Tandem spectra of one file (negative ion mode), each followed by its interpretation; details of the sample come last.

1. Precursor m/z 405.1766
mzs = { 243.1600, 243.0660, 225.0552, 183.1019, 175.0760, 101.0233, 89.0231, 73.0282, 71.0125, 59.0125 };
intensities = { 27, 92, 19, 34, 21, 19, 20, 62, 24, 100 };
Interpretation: Ion C18H29O10-, likely [M-H]- of C18H30O10; structure open. CE 27.5.

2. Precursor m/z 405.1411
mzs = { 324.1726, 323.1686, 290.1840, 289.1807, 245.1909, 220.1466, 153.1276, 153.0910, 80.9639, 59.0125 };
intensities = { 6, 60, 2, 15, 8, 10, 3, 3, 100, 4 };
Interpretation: Ion formula probably C18H29O6S2-. CE 27.5.

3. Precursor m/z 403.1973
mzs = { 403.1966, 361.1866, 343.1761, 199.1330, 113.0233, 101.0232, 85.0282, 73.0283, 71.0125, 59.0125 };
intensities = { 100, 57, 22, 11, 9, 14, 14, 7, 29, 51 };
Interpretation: Losses from the precursor: C2H2O to 361.1866, C2H4O2 to 343.1761. CE 27.5.

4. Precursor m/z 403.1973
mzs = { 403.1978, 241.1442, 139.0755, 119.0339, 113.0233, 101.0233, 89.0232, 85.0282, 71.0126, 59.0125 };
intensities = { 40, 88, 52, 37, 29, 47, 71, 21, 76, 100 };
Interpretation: Losses from the precursor: C6H10O5 to 241.1442. CE 27.5.

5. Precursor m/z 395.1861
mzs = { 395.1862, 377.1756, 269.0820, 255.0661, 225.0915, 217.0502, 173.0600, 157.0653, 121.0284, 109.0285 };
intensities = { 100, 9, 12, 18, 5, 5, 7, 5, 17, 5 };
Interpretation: Ion formula C24H27O5-; adduct and structure open. CE 27.5.

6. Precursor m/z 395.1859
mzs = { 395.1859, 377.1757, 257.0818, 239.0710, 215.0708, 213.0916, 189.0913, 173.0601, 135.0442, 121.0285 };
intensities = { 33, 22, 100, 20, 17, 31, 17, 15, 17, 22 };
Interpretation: Ion formula probably C24H27O5-. Confidence 0.66. CE 27.5.
Assigned peaks: 213.0916 = C14H13O2- loss of C10H14O3 | 215.0708 = C13H11O3- loss of C11H16O2 | 239.0710 = C15H11O3- loss of C9H16O2 | 257.0818 = C15H13O4- loss of C9H14O | 377.1757 = C24H25O4- loss of H2O | 395.1859 = C24H27O5- (precursor)

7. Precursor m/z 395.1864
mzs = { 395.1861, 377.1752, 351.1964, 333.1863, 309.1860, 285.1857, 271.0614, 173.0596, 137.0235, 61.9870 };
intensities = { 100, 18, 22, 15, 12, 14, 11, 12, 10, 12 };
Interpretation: Ion formula C24H27O5-; adduct and structure open. CE 27.5.

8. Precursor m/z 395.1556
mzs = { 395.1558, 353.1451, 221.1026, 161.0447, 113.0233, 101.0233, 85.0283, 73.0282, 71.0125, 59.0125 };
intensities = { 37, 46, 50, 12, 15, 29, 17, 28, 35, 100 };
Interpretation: Ion C16H27O11-, likely [M-H]- of C16H28O11; structure open. CE 27.5.

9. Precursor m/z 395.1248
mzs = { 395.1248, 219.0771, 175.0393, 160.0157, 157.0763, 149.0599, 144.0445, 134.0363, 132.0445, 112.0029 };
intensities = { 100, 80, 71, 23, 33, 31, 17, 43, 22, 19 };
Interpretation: Ion formula C21H19N2O6-; adduct and structure open. CE 27.5.

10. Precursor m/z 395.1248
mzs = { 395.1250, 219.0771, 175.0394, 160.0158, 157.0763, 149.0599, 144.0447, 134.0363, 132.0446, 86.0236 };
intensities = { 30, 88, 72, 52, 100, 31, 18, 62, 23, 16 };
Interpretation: Ion formula C21H19N2O6-; adduct and structure open. CE 27.5.

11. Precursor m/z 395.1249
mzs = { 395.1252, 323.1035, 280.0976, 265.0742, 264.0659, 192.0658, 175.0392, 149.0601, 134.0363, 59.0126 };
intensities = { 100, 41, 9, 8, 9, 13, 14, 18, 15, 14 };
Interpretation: Ion formula probably C21H19N2O6-. CE 27.5.

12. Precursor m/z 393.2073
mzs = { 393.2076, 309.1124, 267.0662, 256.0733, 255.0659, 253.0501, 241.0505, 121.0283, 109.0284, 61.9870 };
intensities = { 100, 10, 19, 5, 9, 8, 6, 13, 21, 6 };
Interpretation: Ion formula probably C25H29O4-. CE 27.5.

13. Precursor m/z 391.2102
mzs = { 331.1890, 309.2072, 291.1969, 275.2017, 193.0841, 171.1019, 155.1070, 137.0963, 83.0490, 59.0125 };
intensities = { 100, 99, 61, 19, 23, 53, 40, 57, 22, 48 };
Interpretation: Losses from the precursor: C2H4O2 to 331.1890. CE 27.5.

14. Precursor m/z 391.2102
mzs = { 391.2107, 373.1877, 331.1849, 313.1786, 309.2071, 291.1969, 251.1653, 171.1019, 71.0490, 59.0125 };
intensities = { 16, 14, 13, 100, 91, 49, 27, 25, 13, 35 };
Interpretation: Reads as metal adduct ion. Confidence 0.51. CE 27.5.

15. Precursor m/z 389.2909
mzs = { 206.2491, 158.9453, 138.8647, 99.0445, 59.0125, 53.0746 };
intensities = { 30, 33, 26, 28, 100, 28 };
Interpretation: Ion formula probably C21H41O6-. CE 27.5.

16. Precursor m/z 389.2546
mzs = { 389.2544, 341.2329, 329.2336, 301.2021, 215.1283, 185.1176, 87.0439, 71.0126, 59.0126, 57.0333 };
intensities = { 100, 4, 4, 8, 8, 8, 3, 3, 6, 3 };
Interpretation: Losses from the precursor: C2H4O2 to 329.2336. CE 27.5.

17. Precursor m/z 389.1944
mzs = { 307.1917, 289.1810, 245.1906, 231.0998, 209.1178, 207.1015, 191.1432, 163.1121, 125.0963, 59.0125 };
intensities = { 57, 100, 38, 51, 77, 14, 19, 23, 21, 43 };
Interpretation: No annotation. CE 27.5.

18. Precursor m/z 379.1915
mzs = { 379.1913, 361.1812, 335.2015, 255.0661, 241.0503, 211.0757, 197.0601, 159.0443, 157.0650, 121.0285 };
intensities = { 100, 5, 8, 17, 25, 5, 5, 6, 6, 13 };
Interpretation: [M-H]- of C24H28O4; a weak lead is Chlorophorin, CC(C)=CCCC(C)=CCc1c(O)cc(C=Cc2ccc(O)cc2O)cc1O or something close to it. Confidence 0.50. CE 27.5.
Assigned peaks: 241.0503 = C14H9O4- loss of C10H18 | 255.0661 = C15H11O4- loss of C9H16 | 335.2015 = C23H27O2- loss of CO2 | 361.1812 = C24H25O3- loss of H2O | 379.1913 = C24H27O4- (precursor)
Chance of each structure for C24H28O4 [M-H]-: CC(C)=CCCC(C)=CCc1c(O)cc(O)cc1C=Cc1ccc(O)cc1O 0.15 | Chlorophorin, CC(C)=CCCC(C)=CCc1c(O)cc(C=Cc2ccc(O)cc2O)cc1O 0.05 | other 0.80

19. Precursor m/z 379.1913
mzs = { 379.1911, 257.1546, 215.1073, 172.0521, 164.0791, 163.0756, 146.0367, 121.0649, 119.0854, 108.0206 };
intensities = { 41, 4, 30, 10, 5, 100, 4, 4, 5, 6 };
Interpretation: Ion formula probably C24H27O4-. CE 27.5.

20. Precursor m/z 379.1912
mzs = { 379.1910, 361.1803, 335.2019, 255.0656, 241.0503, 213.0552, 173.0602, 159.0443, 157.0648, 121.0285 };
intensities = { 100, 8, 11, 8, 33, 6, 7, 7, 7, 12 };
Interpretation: [M-H]- of C24H28O4; a weak lead is Chlorophorin, CC(C)=CCCC(C)=CCc1c(O)cc(C=Cc2ccc(O)cc2O)cc1O or something close to it. Confidence 0.50. CE 27.5.
Assigned peaks: 173.0602 = C11H9O2- | 213.0552 = C13H9O3- loss of C11H18O | 241.0503 = C14H9O4- loss of C10H18 | 335.2019 = C23H27O2- loss of CO2 | 379.1910 = C24H27O4- (precursor)
Chance of each structure for C24H28O4 [M-H]-: CC(C)=CCCC(C)=CCc1c(O)cc(O)cc1C=Cc1ccc(O)cc1O 0.15 | Chlorophorin, CC(C)=CCCC(C)=CCc1c(O)cc(C=Cc2ccc(O)cc2O)cc1O 0.05 | other 0.80

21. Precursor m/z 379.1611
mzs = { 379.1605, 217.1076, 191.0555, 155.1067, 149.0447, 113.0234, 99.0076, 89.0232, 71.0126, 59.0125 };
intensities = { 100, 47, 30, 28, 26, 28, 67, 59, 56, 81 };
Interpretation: Ion formula probably C16H27O10-. This spectrum alone may not be enough to confirm it. CE 27.5.

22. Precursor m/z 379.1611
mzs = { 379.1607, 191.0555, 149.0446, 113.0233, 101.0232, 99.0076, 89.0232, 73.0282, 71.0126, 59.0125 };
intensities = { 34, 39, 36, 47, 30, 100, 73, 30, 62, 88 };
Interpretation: Ion formula probably C16H27O10-. This spectrum alone may not be enough to confirm it. CE 27.5.

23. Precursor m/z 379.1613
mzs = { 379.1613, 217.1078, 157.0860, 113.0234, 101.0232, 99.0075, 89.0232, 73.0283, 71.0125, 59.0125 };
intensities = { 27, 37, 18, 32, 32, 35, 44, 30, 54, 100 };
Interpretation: Ion formula probably C16H27O10-. This spectrum alone may not be enough to confirm it. CE 27.5.

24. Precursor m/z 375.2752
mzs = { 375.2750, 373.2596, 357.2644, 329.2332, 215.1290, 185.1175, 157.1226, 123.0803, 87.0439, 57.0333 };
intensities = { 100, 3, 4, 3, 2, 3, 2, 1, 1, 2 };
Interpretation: Candidate ion formulas, none certain: C20H39O6- 0.95. Top candidate: [M-H]- of C20H40O6. Assuming C20H39O6-: main product ions: 357.2644 C20H37O5-, 329.2332 C18H33O5-, 215.1290 C11H19O4-. Losses from the precursor: H2O to 357.2644, C2H6O to 329.2332. CE 27.5.

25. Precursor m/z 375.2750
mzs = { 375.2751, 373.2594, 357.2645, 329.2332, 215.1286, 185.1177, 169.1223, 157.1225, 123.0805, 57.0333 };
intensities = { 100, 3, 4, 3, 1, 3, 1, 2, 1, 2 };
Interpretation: Candidate ion formulas, none certain: C20H39O6- 0.95. Top candidate: [M-H]- of C20H40O6. Assuming C20H39O6-: peaks explained: 357.2645 C20H37O5-, 329.2332 C18H33O5-, 215.1286 C11H19O4-, 185.1177 C10H17O3-. Losses from the precursor: H2O to 357.2645, C2H6O to 329.2332. CE 27.5.

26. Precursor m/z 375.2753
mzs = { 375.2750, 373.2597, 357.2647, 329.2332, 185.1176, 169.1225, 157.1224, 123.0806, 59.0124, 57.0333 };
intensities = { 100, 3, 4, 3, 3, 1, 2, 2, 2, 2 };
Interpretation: Candidate ion formulas, none certain: C20H39O6- 0.93. Top candidate: [M-H]- of C20H40O6. Assuming C20H39O6-: main product ions: 357.2647 C20H37O5-, 329.2332 C18H33O5-. Losses from the precursor: H2O to 357.2647, C2H6O to 329.2332. CE 27.5.

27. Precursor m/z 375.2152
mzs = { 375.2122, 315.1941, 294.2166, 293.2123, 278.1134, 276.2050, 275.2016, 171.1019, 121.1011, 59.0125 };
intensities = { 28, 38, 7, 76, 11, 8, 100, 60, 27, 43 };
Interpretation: Losses from the precursor: C2H4O2 to 315.1941. CE 27.5.

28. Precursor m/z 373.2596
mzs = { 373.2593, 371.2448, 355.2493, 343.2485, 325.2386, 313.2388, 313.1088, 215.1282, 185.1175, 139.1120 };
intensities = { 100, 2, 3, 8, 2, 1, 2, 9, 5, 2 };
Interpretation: Losses from the precursor: H2O to 355.2493, C2H4O2 to 313.2388. CE 27.5.

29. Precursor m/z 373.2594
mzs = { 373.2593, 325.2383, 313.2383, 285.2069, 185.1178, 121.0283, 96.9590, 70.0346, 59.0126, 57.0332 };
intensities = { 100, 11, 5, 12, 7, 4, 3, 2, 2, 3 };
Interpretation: Losses from the precursor: C2H4O2 to 313.2383. CE 27.5.

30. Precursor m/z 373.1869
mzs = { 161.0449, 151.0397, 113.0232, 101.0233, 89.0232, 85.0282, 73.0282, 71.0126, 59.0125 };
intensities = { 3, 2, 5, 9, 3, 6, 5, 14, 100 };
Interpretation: Ion formula probably C18H29O8-. This spectrum alone may not be enough to confirm it. CE 27.5.

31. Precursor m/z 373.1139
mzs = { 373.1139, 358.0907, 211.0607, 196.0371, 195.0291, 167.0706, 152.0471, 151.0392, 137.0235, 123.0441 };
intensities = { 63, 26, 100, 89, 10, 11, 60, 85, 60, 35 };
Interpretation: Ion C16H21O10-, likely [M-H]- of C16H22O10; structure open. CE 27.5.

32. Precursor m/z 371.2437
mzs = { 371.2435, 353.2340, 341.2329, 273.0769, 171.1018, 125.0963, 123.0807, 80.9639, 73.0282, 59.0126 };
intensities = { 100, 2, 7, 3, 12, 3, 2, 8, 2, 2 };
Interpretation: Losses from the precursor: H2O to 353.2340, CH2O to 341.2329. CE 27.5.

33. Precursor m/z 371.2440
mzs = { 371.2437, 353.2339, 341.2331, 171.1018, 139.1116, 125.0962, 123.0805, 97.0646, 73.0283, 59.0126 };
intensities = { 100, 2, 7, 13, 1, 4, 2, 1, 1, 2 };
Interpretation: Losses from the precursor: H2O to 353.2339, CH2O to 341.2331. CE 27.5.

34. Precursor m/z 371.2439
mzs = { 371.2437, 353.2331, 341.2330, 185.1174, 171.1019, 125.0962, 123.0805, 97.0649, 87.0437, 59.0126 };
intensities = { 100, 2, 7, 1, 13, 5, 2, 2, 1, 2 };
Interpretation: Losses from the precursor: H2O to 353.2331, CH2O to 341.2330. CE 27.5.

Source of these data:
Source given for the study: Artocarpus heterophyllus
Acquired on: Q Exactive
Study: Reference metabolome of Artocarpus heterophyllus, several tissues, redundant spectra removed
